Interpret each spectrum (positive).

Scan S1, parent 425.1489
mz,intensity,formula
129.0699,17,
141.0698,22,
193.0760,56,C13H9N2+
207.0914,19,
221.0708,48,C14H9N2O+
223.0863,95,C14H11N2O+
224.0943,14,
235.0505,16,
235.0865,68,C15H11N2O+
237.0655,18,
249.0655,999,C15H9N2O2+
250.0733,17,
251.0811,24,
261.0651,17,
263.0813,54,C16H11N2O2+
267.0760,405,C15H11N2O3+
279.0763,12,
281.0906,14,
307.1226,14,
319.1219,17,
333.1385,14,
335.1145,11,
361.1348,32,
363.1108,162,
363.1467,11,
381.1650,25,
389.1280,64,C26H17N2O2+ (loss of 2 H2O)
407.1386,60,C26H19N2O3+ (loss of H2O)
Ion C26H21N2O4+, likely [M+H]+ of C26H20N2O4; structure open. Observed at 5.6 min.

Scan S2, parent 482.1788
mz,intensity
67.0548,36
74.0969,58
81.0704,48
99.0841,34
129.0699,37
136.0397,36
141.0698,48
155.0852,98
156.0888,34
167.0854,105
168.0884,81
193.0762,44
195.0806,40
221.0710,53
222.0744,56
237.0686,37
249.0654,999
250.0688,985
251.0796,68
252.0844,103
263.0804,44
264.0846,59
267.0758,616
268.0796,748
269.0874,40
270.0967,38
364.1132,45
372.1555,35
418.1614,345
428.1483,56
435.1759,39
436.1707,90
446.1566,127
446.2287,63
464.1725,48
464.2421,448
Tentative composition C29H25N2O5+. What was isolated is the M+1 isotope of that ion. Observed at 5.7 min.

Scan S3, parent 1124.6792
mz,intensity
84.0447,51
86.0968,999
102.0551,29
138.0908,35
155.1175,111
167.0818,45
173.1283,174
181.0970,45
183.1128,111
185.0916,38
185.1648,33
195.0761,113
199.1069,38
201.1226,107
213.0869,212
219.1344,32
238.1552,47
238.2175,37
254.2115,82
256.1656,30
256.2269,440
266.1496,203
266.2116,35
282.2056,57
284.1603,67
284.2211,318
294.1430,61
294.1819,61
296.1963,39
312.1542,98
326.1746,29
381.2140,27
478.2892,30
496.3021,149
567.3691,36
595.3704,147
By mass alone: 173.1283 C8H17N2O2+, 86.0968 C5H12N+, 84.0447 C4H6NO+. Often a marker: 86.0968 (leucine or isoleucine immonium); isomers are possible. Observed at 5.7 min.

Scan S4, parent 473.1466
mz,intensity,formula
255.0762,22,
455.1360,999,C28H20N2NaO3+ (loss of H2O)
473.1466,397,C28H22N2NaO4+ (precursor)
Ion C28H22N2NaO4+, likely [M+Na]+ of C28H22N2O4; structure open. Another ion of the same compound would help confirm this. Observed at 5.7 min.

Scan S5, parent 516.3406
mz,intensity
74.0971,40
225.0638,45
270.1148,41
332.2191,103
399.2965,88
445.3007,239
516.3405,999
Ion C27H47N3NaO5+, likely [M+Na]+ of C27H47N3O5; structure open. Observed at 5.6 min.

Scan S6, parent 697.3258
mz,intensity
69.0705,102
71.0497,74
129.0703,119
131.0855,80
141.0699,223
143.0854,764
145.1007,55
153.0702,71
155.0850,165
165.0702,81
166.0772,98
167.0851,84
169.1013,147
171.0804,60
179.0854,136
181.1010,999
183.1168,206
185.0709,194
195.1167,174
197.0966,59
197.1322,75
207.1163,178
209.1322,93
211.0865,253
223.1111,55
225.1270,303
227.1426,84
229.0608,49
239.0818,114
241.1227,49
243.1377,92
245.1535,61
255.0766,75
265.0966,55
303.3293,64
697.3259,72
By mass alone: 169.1013 C13H13+, 165.0702 C13H9+, 153.0702 C12H9+, 143.0854 C11H11+, 141.0699 C11H9+, 131.0855 C10H11+, 129.0703 C10H9+. Observed at 5.7 min.

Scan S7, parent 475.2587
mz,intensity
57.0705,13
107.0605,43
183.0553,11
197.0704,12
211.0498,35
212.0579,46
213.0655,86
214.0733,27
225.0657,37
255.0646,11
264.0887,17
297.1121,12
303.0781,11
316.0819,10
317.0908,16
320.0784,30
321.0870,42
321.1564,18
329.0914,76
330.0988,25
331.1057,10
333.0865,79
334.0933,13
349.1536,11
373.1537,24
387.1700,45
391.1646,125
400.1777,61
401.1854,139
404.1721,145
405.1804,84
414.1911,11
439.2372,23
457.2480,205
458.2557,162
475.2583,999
Tentative formulas, best first: C21H39N4O6S+, score 0.10. Losses from the precursor: H2O to 457.2480. By mass alone: 107.0605 C6H7N2+. Observed at 5.6 min.

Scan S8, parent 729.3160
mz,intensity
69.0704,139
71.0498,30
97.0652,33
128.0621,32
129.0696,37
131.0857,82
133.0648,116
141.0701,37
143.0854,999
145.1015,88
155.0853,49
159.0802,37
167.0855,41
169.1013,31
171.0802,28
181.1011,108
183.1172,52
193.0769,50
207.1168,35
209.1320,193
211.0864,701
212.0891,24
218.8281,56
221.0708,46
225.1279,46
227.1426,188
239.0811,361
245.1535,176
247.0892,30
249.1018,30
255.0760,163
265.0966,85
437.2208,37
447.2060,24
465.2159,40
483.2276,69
By mass alone: 145.1015 C11H13+, 143.0854 C11H11+, 131.0857 C10H11+. Observed at 5.6 min.

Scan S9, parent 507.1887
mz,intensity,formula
445.1879,105,C28H26N2NaO2+ (loss of CH2O3)
471.1674,298,
489.1778,999,C29H26N2NaO4+ (loss of H2O)
507.1885,92,C29H28N2NaO5+ (precursor)
Ion C29H28N2NaO5+, likely [M+Na]+ of C29H28N2O5; structure open. Another ion of the same compound would help confirm this. Observed at 5.6 min.

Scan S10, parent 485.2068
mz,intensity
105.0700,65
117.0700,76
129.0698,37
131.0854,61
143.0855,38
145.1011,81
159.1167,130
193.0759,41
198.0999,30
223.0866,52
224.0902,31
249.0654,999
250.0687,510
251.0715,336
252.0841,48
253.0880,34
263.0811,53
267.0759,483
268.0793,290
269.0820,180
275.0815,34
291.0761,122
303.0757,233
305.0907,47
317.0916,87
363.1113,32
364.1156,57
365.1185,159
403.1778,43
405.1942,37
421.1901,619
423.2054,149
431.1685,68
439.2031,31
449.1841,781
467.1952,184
Ion C29H29N2O5+, likely [M+H]+ of C29H28N2O5; structure open. Observed at 5.6 min.

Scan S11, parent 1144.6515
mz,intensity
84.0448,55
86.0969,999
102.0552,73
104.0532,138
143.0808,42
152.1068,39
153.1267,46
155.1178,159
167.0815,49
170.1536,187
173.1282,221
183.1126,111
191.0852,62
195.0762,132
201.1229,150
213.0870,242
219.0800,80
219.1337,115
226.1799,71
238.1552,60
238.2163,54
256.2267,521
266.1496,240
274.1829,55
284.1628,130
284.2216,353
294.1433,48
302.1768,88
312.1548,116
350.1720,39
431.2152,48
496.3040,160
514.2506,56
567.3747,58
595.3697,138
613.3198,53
By mass alone: 173.1282 C8H17N2O2+, 155.1178 C8H15N2O+, 102.0552 C4H8NO2+, 86.0969 C5H12N+, 84.0448 C4H6NO+. Often a marker: 86.0969 (leucine or isoleucine immonium); isomers are possible. Observed at 5.7 min.

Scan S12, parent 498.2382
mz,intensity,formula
57.0706,50,C4H9+
74.0970,459,C4H12N+
144.8629,15,
193.0760,21,
221.0704,34,
223.0859,75,C14H11N2O+
224.0939,19,
235.0877,74,C15H11N2O+
237.0637,17,
249.0654,999,C15H9N2O2+
250.0691,170,
251.0810,25,
252.7535,17,
263.0808,44,C16H11N2O2+
267.0759,391,C15H11N2O3+
268.0792,91,
303.3304,69,
307.1218,22,
361.1317,28,
363.1110,164,
363.1468,15,
364.1157,24,
381.1598,47,C25H21N2O2+
389.1296,58,
407.1395,235,
418.1592,17,
425.1500,83,C26H21N2O4+ (loss of C4H11N)
452.9740,17,
462.1460,42,
Tentative composition C30H32N3O4+. Another ion of the same compound would help confirm this. Observed at 5.6 min.

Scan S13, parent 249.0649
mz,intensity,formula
139.0274,7,
161.0948,10,
166.0647,55,C12H8N+ (loss of C3HNO2)
167.0604,7,
178.0652,13,
179.0598,11,
181.0754,16,
184.0761,7,
185.0707,7,
192.0677,103,C13H8N2+•
193.0759,672,C13H9N2+ (loss of C2O2)
194.0586,11,
199.0855,10,
205.0759,65,C14H9N2+ (loss of CO2)
208.0636,8,
211.0856,8,
221.0707,290,C14H9N2O+ (loss of CO)
225.0637,9,
226.0429,19,
239.0801,9,
249.0654,999,C15H9N2O2+ (precursor)
Tentative composition C15H9N2O2+. Possibly formed in the source. Observed at 5.7 min.

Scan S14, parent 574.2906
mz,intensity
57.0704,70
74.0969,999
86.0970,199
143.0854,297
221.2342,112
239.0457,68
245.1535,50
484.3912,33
Tentative formulas, best first: C33H40N3O6+, score 0.37. By mass alone: 143.0854 C11H11+, 86.0970 C5H12N+, 74.0969 C4H12N+. Often a marker: 86.0970 (leucine or isoleucine immonium); isomers are possible. Observed at 5.6 min.

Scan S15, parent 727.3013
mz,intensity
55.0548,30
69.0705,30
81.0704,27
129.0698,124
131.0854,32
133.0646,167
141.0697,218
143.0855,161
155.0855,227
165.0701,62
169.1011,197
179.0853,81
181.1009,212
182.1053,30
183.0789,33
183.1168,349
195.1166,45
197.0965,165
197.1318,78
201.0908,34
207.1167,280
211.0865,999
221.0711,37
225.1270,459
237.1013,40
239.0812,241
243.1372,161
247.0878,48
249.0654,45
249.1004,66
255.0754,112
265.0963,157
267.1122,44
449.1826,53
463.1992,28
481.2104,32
By mass alone: 169.1011 C13H13+, 155.0855 C12H11+, 143.0855 C11H11+, 141.0697 C11H9+, 133.0646 C9H9O+, 129.0698 C10H9+. Observed at 5.6 min.

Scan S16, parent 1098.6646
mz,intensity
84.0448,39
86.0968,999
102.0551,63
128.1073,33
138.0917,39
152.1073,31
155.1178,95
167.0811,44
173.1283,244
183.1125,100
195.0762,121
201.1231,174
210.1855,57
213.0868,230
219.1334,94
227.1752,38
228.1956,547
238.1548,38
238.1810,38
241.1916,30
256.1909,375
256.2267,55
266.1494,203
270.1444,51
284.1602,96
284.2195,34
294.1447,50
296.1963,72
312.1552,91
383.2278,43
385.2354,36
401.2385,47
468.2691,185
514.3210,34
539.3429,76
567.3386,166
By mass alone: 173.1283 C8H17N2O2+, 155.1178 C8H15N2O+, 102.0551 C4H8NO2+, 86.0968 C5H12N+. Often a marker: 86.0968 (leucine or isoleucine immonium); isomers are possible. Observed at 5.6 min.

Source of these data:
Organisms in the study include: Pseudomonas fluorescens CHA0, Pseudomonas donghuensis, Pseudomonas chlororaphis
Instrument: Q Exactive HF
Study design: Three plant-growth-promoting Pseudomonas strains and their Tn5 mutants were extracted with dichloromethane and profiled by LC-MS/MS. The design compares mutants with wild types to identify metabolites controlled by the GacS/GacA two-component system.
Preparation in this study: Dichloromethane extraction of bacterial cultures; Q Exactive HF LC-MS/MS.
Extract: dichloromethane
Dataset: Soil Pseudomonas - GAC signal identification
Tags: pseudomonas, two component system, biocontrol, antifungal
MassIVE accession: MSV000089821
